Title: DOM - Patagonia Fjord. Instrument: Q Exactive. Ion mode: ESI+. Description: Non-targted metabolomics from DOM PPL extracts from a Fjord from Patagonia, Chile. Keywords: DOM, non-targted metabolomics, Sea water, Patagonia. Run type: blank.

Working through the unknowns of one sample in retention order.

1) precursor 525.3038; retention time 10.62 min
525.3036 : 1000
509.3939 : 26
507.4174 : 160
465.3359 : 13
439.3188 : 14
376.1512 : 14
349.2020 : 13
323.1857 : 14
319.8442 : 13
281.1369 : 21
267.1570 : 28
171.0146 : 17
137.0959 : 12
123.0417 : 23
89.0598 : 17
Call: Formula: undetermined. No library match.

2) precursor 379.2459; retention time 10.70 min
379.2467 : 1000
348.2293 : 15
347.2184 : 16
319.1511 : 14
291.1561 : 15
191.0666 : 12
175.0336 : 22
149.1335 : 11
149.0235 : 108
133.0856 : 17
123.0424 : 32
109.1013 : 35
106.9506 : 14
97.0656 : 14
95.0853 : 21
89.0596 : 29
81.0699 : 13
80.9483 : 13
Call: Ion formula probably C20H36NaO5+. Confidence 0.79.
Assigned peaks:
  81.0699 C6H9+
  95.0853 C7H11+
  97.0656 C6H9O+
  109.1013 C8H13+
  123.0424 C5H8NaO2+
  149.1335 C11H17+
  291.1561 C15H24NaO4+ loss of C5H12O
  347.2184 C19H32NaO4+ loss of CH4O
  379.2467 C20H36NaO5+ precursor

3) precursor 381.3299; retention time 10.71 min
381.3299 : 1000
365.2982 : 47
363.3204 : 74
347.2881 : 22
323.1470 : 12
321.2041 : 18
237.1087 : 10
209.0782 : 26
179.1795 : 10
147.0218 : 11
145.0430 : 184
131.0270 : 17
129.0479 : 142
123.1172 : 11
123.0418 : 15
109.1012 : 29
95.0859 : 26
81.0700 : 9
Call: Precursor loses H2O to 363.3204. Formula: undetermined. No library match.

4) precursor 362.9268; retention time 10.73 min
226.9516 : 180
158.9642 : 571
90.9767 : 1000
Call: Likely inorganic or metal-containing ion. Confidence 0.80.

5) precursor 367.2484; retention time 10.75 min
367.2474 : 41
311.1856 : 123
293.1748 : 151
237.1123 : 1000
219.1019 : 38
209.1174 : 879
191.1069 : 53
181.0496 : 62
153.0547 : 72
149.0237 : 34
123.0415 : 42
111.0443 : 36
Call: Likely formula C21H34O5 ([M+H]+, ion C21H35O5+). Confidence 0.86.
Assigned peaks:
  153.0547 C8H9O3+
  181.0496 C9H9O4+ loss of C12H26O
  191.1069 C12H15O2+ loss of C9H20O3
  209.1174 C12H17O3+ loss of C9H18O2
  237.1123 C13H17O4+ loss of C8H18O
  293.1748 C17H25O4+ loss of C4H10O
  311.1856 C17H27O5+ loss of C4H8
  367.2474 C21H35O5+ precursor

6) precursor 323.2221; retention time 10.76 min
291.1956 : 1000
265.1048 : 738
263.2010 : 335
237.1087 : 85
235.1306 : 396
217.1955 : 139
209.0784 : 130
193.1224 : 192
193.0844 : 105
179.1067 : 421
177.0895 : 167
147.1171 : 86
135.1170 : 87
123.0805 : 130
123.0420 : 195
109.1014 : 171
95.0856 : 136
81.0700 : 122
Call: Likely formula C19H30O4 ([M+H]+, ion C19H31O4+). Confidence 0.76.
Assigned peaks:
  81.0700 C6H9+
  95.0856 C7H11+
  109.1014 C8H13+
  123.0805 C8H11O+
  135.1170 C10H15+ loss of C9H16O4
  147.1171 C11H15+ loss of C8H16O4
  179.1067 C11H15O2+ loss of C8H16O2
  193.1224 C12H17O2+ loss of C7H14O2
  217.1955 C16H25+ loss of C3H6O4
  263.2010 C17H27O2+ loss of C2H4O2
  291.1956 C18H27O3+ loss of CH4O

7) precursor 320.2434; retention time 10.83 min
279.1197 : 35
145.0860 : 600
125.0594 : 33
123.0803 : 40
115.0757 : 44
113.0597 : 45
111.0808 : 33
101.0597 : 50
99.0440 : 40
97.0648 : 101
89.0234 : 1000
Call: [M+NH4]+ of C16H30O5; best candidate, uncertain: dibutyl 2-butoxybutanedioate, CCCCOC(=O)CC(OCCCC)C(=O)OCCCC. Confidence 0.51.
Assigned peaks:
  89.0234 C3H5O3+
  97.0648 C6H9O+
  99.0440 C5H7O2+
  101.0597 C5H9O2+
  113.0597 C6H9O2+
  115.0757 C6H11O2+
  123.0803 C8H11O+ loss of C8H23NO4
  145.0860 C7H13O3+ loss of C9H21NO2
Possible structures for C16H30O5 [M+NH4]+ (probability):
  dibutyl 2-butoxybutanedioate, CCCCOC(=O)CC(OCCCC)C(=O)OCCCC (51%)
  bis(2-methylpropyl) 2-(2-methylpropoxy)butanedioate, CC(C)COC(=O)CC(OCC(C)C)C(=O)OCC(C)C (15%)
  bis(2-methylpropyl) 2-butoxybutanedioate, CCCCOC(CC(=O)OCC(C)C)C(=O)OCC(C)C (4%)
  none of these (30%)

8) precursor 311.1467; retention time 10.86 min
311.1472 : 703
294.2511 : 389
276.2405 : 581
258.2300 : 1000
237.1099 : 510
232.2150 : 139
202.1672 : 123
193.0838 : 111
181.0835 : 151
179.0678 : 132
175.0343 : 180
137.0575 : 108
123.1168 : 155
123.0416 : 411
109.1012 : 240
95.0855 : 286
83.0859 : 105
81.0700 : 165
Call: Ion formula probably C14H24NaO6+. Confidence 0.59.
Assigned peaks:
  81.0700 C6H9+
  83.0859 C6H11+
  95.0855 C7H11+
  109.1012 C8H13+
  123.0416 C5H8NaO2+ loss of C9H16O4
  123.1168 C9H15+ loss of C5H9NaO6
  137.0575 C6H10NaO2+ loss of C8H14O4
  179.0678 C8H12NaO3+ loss of C6H12O3
  181.0835 C8H14NaO3+ loss of C6H10O3
  193.0838 C9H14NaO3+ loss of C5H10O3
  237.1099 C11H18NaO4+ loss of C3H6O2
  311.1472 C14H24NaO6+ precursor

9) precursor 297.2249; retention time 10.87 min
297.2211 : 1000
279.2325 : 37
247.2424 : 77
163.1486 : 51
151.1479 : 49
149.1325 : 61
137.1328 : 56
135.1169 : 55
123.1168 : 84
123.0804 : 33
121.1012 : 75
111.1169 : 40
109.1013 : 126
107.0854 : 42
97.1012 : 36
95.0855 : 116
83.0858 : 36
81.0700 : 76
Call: Tentative formulas, best first: C18H33OS+ (92% of fragment height). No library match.

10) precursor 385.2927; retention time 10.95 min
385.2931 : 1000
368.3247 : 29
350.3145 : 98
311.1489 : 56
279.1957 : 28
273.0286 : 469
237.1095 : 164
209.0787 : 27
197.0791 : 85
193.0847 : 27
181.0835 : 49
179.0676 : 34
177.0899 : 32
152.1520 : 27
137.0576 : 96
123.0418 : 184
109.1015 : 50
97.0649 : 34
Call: Composition C20H42NaO5+; not identified further. Another ion of the same compound would help confirm this.

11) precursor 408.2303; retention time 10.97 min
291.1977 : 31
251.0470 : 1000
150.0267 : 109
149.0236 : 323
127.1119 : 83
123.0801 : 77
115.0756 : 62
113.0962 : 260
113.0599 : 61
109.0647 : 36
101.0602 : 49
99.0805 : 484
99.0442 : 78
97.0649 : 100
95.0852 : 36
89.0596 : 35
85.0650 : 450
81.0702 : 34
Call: Tentatively Isodecyl diphenyl phosphate, CC(C)CCCCCCCOP(=O)(Oc1ccccc1)Oc1ccccc1 or a related isomer (C22H31O4P, [M+NH4]+). Confidence 0.51.
Assigned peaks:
  85.0650 C5H9O+
  97.0649 C6H9O+
  99.0805 C6H11O+
  113.0962 C7H13O+
  123.0801 C8H11O+
  127.1119 C8H15O+
  251.0470 C12H12O4P+ loss of C10H23N
Possible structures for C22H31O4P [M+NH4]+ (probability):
  Isodecyl diphenyl phosphate, CC(C)CCCCCCCOP(=O)(Oc1ccccc1)Oc1ccccc1 (39%)
  none of these (61%)

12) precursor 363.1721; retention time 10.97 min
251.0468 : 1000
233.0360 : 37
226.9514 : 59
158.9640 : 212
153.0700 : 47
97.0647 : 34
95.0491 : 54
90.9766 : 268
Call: Likely 2-Ethylhexyl diphenyl phosphate, CCCCC(CC)COP(=O)(Oc1ccccc1)Oc1ccccc1 (C20H27O4P, [M+H]+). Class: Organic phosphoric acids and derivatives. Confidence 0.73.
Assigned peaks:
  95.0491 C6H7O+ (piece *Oc1ccccc1)
  153.0700 C12H9+
  251.0468 C12H12O4P+ (piece *OP(=O)(Oc1ccccc1)Oc1ccccc1)
Possible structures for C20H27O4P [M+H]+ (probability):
  2-Ethylhexyl diphenyl phosphate, CCCCC(CC)COP(=O)(Oc1ccccc1)Oc1ccccc1 (73%)
  octyl diphenyl phosphate, CCCCCCCCOP(=O)(Oc1ccccc1)Oc1ccccc1 (6%)
  none of these (21%)

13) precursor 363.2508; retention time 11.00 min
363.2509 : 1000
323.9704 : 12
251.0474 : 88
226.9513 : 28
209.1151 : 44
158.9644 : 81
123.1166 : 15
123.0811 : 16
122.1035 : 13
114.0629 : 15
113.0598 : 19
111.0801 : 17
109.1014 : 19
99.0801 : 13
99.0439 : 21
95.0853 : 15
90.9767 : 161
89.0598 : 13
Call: Ion formula probably C20H36NaO4+. Another ion of the same compound would help confirm this.

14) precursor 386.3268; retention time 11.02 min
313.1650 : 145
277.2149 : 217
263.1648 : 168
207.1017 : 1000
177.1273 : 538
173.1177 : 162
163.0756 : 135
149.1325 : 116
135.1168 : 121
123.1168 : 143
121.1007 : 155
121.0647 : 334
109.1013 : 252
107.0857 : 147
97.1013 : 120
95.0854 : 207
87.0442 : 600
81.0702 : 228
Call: Likely formula C22H40O4 ([M+NH4]+, ion C22H44NO4+). Confidence 0.97.
Assigned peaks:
  81.0702 C6H9+
  87.0442 C4H7O2+
  95.0854 C7H11+
  97.1013 C7H13+
  107.0857 C8H11+
  109.1013 C8H13+
  121.0647 C8H9O+
  121.1007 C9H13+
  123.1168 C9H15+
  135.1168 C10H15+
  149.1325 C11H17+
  163.0756 C10H11O2+
  173.1177 C9H17O3+
  177.1273 C12H17O+

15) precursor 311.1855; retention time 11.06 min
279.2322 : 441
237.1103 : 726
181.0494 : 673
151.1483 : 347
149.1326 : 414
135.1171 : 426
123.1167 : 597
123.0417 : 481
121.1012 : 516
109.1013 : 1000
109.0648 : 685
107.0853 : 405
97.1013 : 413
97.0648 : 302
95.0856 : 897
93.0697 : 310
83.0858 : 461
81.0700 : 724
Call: Ion formula probably C17H27O5+. Confidence 0.84.
Assigned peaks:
  81.0700 C6H9+
  83.0858 C6H11+
  93.0697 C7H9+
  95.0856 C7H11+
  97.0648 C6H9O+
  97.1013 C7H13+
  107.0853 C8H11+
  109.0648 C7H9O+
  109.1013 C8H13+
  121.1012 C9H13+ loss of C8H14O5
  123.1167 C9H15+ loss of C8H12O5
  135.1171 C10H15+ loss of C7H12O5
  149.1326 C11H17+ loss of C6H10O5
  151.1483 C11H19+ loss of C6H8O5
  181.0494 C9H9O4+ loss of C8H18O

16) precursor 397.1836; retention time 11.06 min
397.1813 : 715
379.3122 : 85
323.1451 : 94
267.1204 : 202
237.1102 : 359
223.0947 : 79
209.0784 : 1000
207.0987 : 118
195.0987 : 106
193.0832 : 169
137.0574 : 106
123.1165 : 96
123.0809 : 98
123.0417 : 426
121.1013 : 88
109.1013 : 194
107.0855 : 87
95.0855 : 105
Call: Likely formula C18H30O8 ([M+Na]+, ion C18H30NaO8+). Confidence 0.87.
Assigned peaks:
  95.0855 C7H11+
  107.0855 C8H11+
  109.1013 C8H13+
  121.1013 C9H13+
  123.0417 C5H8NaO2+
  123.0809 C8H11O+
  123.1165 C9H15+
  137.0574 C6H10NaO2+
  193.0832 C9H14NaO3+
  195.0987 C9H16NaO3+
  207.0987 C10H16NaO3+ loss of C8H14O5
  209.0784 C9H14NaO4+ loss of C9H16O4
  223.0947 C10H16NaO4+ loss of C8H14O4
  237.1102 C11H18NaO4+ loss of C7H12O4
  267.1204 C12H20NaO5+ loss of C6H10O3
  397.1813 C18H30NaO8+ precursor

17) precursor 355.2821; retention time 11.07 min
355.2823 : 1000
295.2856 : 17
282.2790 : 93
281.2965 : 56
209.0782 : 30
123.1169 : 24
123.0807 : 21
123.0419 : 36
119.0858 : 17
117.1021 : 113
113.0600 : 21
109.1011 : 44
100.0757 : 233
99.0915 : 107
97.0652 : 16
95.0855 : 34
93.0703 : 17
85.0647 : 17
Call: Composition C19H40NaO4+; not identified further. Another ion of the same compound would help confirm this.

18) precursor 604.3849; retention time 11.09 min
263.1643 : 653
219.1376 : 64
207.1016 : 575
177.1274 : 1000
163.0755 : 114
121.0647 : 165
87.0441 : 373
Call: Likely Cc1cc(CCC(=O)OCCOCCOCCOC(=O)CCc2cc(C)c(O)c(C(C)(C)C)c2)cc(C(C)(C)C)c1O (C34H50O8, [M+NH4]+). Class: Benzene and substituted derivatives. Confidence 0.85.
Assigned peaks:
  87.0441 C4H7O2+
  121.0647 C8H9O+
  163.0755 C10H11O2+
  177.1274 C12H17O+ (piece *Cc1cc(C)c(O)c(C(C)(C)C)c1)
  207.1016 C12H15O3+
  219.1376 C14H19O2+ (piece *C(=O)CCc1cc(C)c(O)c(C(C)(C)C)c1)
  263.1643 C16H23O3+ (piece *CCOC(=O)CCc1cc(C)c(O)c(C(C)(C)C)c1)
Possible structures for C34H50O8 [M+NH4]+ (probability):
  Cc1cc(CCC(=O)OCCOCCOCCOC(=O)CCc2cc(C)c(O)c(C(C)(C)C)c2)cc(C(C)(C)C)c1O (85%)
  none of these (15%)

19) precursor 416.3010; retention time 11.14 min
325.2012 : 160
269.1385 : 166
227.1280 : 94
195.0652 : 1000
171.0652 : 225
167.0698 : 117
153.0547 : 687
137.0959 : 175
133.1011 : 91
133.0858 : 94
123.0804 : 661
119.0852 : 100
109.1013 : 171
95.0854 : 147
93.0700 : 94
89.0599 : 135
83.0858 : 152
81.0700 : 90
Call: Ion formula probably C22H42NO6+. Confidence 0.59.
Assigned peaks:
  81.0700 C6H9+
  83.0858 C6H11+
  93.0700 C7H9+
  95.0854 C7H11+
  109.1013 C8H13+
  119.0852 C9H11+
  123.0804 C8H11O+
  133.1011 C10H13+
  137.0959 C9H13O+
  153.0547 C8H9O3+
  167.0698 C9H11O3+
  171.0652 C8H11O4+
  195.0652 C10H11O4+
  227.1280 C12H19O4+ loss of C10H23NO2

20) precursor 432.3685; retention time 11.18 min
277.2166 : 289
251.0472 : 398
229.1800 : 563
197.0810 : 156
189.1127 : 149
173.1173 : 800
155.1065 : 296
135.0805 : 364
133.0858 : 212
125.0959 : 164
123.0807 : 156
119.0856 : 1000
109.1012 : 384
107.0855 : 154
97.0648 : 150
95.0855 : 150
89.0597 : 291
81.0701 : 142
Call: Ion formula probably C24H50NO5+. Another ion of the same compound would help confirm this. Confidence 0.62.
Assigned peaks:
  81.0701 C6H9+
  95.0855 C7H11+
  97.0648 C6H9O+
  107.0855 C8H11+
  109.1012 C8H13+
  119.0856 C9H11+
  123.0807 C8H11O+
  125.0959 C8H13O+
  135.0805 C9H11O+
  155.1065 C9H15O2+
  173.1173 C9H17O3+
  189.1127 C9H17O4+
  229.1800 C13H25O3+

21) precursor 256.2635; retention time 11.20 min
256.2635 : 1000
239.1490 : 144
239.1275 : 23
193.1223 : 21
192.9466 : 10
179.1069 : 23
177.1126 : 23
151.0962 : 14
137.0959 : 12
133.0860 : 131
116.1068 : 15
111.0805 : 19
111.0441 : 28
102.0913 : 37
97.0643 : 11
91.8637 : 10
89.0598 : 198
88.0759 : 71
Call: Ion formula probably C16H34NO+. This spectrum alone may not be enough to confirm it.

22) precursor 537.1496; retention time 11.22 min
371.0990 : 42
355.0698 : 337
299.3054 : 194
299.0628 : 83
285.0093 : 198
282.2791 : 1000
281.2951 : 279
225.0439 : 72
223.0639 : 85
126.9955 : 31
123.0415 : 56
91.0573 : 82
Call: Likely siloxane background ion. Confidence 0.95.

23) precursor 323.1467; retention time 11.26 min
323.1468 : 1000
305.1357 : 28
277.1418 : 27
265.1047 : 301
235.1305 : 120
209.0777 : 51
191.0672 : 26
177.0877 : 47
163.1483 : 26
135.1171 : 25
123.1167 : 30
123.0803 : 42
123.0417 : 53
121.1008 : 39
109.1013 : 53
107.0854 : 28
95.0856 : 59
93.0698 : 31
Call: Ion formula probably C15H24NaO6+. Confidence 0.82.
Assigned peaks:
  93.0698 C7H9+
  95.0856 C7H11+
  107.0854 C8H11+
  109.1013 C8H13+
  121.1008 C9H13+
  123.0417 C5H8NaO2+
  123.0803 C8H11O+
  123.1167 C9H15+
  135.1171 C10H15+ loss of C5H9NaO6
  163.1483 C12H19+ loss of C3H5NaO6
  191.0672 C9H12NaO3+ loss of C6H12O3
  209.0777 C9H14NaO4+ loss of C6H10O2
  235.1305 C12H20NaO3+ loss of C3H4O3
  265.1047 C12H18NaO5+ loss of C3H6O
  277.1418 C14H22NaO4+ loss of CH2O2
  305.1357 C15H22NaO5+ loss of H2O
  323.1468 C15H24NaO6+ precursor

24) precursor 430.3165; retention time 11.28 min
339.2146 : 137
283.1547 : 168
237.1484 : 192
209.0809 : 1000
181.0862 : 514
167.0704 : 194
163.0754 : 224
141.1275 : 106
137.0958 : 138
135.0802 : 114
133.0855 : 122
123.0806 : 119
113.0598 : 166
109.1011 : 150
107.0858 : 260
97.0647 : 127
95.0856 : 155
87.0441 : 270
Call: Formula: undetermined. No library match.

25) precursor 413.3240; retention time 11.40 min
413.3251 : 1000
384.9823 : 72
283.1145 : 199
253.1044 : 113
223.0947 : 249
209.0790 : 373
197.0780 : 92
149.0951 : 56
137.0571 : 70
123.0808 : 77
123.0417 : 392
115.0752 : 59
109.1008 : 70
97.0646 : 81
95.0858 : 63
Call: Composition C22H46NaO5+; not identified further. Another ion of the same compound would help confirm this.
